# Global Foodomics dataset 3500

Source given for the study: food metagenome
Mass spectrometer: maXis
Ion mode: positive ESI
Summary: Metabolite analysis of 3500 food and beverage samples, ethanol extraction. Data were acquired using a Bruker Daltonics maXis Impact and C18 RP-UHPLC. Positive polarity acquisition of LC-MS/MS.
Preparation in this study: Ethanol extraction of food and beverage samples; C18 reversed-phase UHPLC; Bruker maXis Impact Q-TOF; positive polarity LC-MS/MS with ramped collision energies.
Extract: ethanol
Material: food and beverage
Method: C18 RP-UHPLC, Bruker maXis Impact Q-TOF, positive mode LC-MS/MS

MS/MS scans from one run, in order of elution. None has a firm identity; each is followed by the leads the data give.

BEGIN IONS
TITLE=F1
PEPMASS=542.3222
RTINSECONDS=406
146.9816 100 C2H5NaO4P+
337.2741 64 C21H37O3+
483.2488 57 C23H41NaO7P+ (loss of C3H9N)
542.3215 21 C26H50NNaO7P+ precursor
359.1724 17
484.2512 15
338.2786 15
184.0734 13
86.0961 8 C5H12N+
359.2563 7 C21H36NaO3+
359.6748 6
278.1456 5
95.0849 4
END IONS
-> C26H50NNaO7P+; most likely C26H50NO7P as [M+Na]+. No structure assigned. Class: Glycerophospholipids.

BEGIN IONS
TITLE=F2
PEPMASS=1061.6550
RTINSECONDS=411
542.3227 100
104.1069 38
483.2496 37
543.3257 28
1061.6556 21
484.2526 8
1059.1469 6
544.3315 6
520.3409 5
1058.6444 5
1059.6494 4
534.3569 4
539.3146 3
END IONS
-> Tentative composition C52H100N2NaO14P2+. Much of the strong signal is not assigned to this ion.

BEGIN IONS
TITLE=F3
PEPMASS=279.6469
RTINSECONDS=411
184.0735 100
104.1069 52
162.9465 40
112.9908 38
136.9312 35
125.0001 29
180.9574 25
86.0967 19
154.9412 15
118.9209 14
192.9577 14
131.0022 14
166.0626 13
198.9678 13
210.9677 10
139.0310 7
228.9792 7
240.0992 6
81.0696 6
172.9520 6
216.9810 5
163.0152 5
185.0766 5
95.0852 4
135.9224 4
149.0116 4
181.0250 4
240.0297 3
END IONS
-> Likely inorganic or metal-containing ion. This scan alone may not settle the call.

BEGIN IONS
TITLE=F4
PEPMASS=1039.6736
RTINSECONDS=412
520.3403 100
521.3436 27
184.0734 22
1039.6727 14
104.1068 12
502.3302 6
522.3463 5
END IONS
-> Tentative composition C52H101N2O14P2+. Much of the strong signal is not assigned to this ion.

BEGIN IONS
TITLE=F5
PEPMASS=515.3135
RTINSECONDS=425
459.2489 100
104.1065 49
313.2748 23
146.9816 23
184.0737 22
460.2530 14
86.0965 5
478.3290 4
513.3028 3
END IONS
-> Neutral losses: C4H8 to 459.2489. By mass alone: 104.1065 C5H14NO+, 86.0965 C5H12N+. Commonly read as 104.1065 (choline), though other structures fit. No formula scored well. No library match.

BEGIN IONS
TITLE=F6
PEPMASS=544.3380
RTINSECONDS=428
146.9817 100 C2H5NaO4P+
184.0739 72
339.2921 65 C24H37N+•
485.2648 57 C23H43NaO7P+ (loss of C3H9N)
541.3304 32
104.1069 29 C5H14NO+
483.2447 20
544.3353 20
340.2909 18
542.3323 13
185.0771 12
135.1148 12
486.2664 11
147.9826 9
81.0697 8 C6H9+
341.2043 8
181.0865 8 C10H13O3+
484.2566 7
206.0569 7
439.2249 7
86.0977 7
327.1873 7
265.2538 7
229.1149 6
413.2624 6
287.1694 6
END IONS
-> Tentatively the lipid LPC 18:1 (C26H52NO7P, [M+Na]+). This ion alone may not settle the call.

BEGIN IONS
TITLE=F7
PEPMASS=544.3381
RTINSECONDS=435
541.3256 100
485.2635 97 C23H43NaO7P+ (loss of C3H9N)
104.1066 28 C5H14NO+
542.3286 25
486.2679 22
146.9809 21 C2H5NaO4P+
339.2910 18 C24H37N+•
544.3384 11 C26H52NNaO7P+ precursor
335.1663 10
184.0730 5
86.0975 5
483.2451 3
340.2907 3
441.2384 3
END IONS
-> Composition C26H52NNaO7P+; not identified further.

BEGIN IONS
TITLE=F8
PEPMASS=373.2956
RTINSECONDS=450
141.1269 100 C9H17O+
95.0845 49 C7H11+
109.1005 46 C8H13+
123.1170 40 C9H15+
107.0852 29 C8H11+
245.2257 25 C18H29+
81.0694 25 C6H9+
355.2859 25
253.2529 23 C17H33O+
371.2777 23
133.1006 23 C10H13+
161.1307 18
281.2506 17
299.2587 15 C18H35O3+ (loss of C3H6O2)
111.1181 15
353.2039 14
97.1002 14 C7H13+
263.2351 14
235.2419 13 C17H31+
121.1023 13
155.1427 12 C10H19O+
137.1307 12
169.1584 11 C11H21O+
83.0860 11 C6H11+
135.1170 10 C10H15+
179.1454 10
149.1324 10 C11H17+
147.1166 9 C11H15+
END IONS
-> Tentatively the lipid MG 18:1;O (C21H40O5, [M+H]+).

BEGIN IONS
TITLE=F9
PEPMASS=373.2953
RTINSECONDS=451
371.2773 100
141.1280 60 C9H17O+
109.1021 46
81.0710 37
123.1171 37 C9H15+
95.0858 36 C7H11+
245.2260 26 C18H29+
253.2516 23 C17H33O+
263.2365 21 C18H31O+
133.1020 16 C10H13+
151.1111 15 C10H15O+
97.0997 15
93.0693 15 C7H9+
137.1318 14 C10H17+
71.0858 14 C5H11+
121.1018 14 C9H13+
107.0854 13 C8H11+
283.2635 13 C18H35O2+ (loss of C3H6O3)
355.2827 12 C21H39O4+ (loss of H2O)
161.1325 11 C12H17+
335.1866 10
79.0534 10 C6H7+
181.1575 10 C12H21O+
281.2465 10 C18H33O2+ (loss of C3H8O3)
105.0694 9 C8H9+
179.1432 9 C12H19O+
155.1432 9 C10H19O+
163.1492 9
END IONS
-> Tentative composition C21H41O5+.

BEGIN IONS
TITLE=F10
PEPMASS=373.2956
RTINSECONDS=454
155.1426 100 C10H19O+
95.0852 81 C7H11+
109.1006 54 C8H13+
81.0696 48 C6H9+
137.1331 36 C10H17+
371.2776 35
123.1162 34 C9H15+
245.2274 32
133.1014 32 C10H13+
355.2846 31 C21H39O4+ (loss of H2O)
263.2361 27 C18H31O+
253.2533 26
83.0857 25 C6H11+
85.1012 25 C6H13+
97.1007 23 C7H13+
147.1164 22 C11H15+
119.0849 21 C9H11+
161.1322 21 C12H17+
93.0702 19 C7H9+
141.1271 17 C9H17O+
91.0537 16 C7H7+
283.2629 14 C18H35O2+ (loss of C3H6O3)
163.1474 14 C12H19+
71.0853 14 C5H11+
135.1175 14 C10H15+
107.0846 13 C8H11+
149.1313 12 C11H17+
105.0695 12 C8H9+
END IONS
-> Tentatively the lipid MG 18:1;O (C21H40O5, [M+H]+).

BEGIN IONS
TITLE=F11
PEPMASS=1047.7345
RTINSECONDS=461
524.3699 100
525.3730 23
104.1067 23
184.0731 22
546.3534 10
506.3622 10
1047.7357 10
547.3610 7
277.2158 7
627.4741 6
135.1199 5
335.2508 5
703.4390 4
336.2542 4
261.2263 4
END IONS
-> Composition C52H109N2O14P2+; not identified further. Much of the strong signal is not assigned to this ion.

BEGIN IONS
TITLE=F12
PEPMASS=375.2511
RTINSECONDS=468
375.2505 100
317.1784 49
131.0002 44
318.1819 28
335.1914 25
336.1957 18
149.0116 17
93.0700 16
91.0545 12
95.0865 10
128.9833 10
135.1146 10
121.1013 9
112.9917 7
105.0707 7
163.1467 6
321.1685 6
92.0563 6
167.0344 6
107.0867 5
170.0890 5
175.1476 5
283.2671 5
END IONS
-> Composition C21H36NaO4+; not identified further. This ion alone may not settle the call.

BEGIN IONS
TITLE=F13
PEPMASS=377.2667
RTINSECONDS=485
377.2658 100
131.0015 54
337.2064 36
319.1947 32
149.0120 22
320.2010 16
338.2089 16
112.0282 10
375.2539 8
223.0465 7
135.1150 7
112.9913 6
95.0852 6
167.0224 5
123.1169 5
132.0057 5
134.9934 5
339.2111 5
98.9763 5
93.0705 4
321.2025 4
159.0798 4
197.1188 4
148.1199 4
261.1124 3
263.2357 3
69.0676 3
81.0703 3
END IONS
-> Composition C21H38NaO4+; not identified further. This ion alone may not settle the call. Much of the strong signal is not assigned to this ion.

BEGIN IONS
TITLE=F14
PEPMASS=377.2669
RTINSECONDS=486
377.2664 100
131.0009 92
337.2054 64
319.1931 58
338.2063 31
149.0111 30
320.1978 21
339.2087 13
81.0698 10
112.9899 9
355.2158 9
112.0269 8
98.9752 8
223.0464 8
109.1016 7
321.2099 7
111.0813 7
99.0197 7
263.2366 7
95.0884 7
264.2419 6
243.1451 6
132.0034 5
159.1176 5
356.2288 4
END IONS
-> Composition C21H38NaO4+; not identified further. This ion alone may not settle the call. Much of the strong signal is not assigned to this ion.

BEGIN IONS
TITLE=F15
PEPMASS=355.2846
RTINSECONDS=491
95.0854 100 C7H11+
263.2369 72 C18H31O+ (loss of C3H8O3)
109.1011 65 C8H13+
81.0698 55 C6H9+
245.2264 54 C18H29+
133.1008 41 C10H13+
161.1322 38 C12H17+
147.1168 38 C11H15+
121.1010 37 C9H13+
123.1166 35 C9H15+
107.0852 31 C8H11+
93.0697 29 C7H9+
135.1165 28 C10H15+
163.1479 28 C12H19+
175.1477 27 C13H19+
119.0853 27 C9H11+
149.1322 26 C11H17+
137.1319 20 C10H17+
337.2742 19 C21H37O3+ (loss of H2O)
105.0702 18 C8H9+
91.0542 17 C7H7+
67.0546 15 C5H7+
79.0541 14 C6H7+
151.1478 13 C11H19+
189.1638 12 C14H21+
264.2415 12
83.0857 11 C6H11+
97.1008 11 C7H13+
END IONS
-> C21H39O4+; most likely C21H38O4 as [M+H]+. No structure assigned.
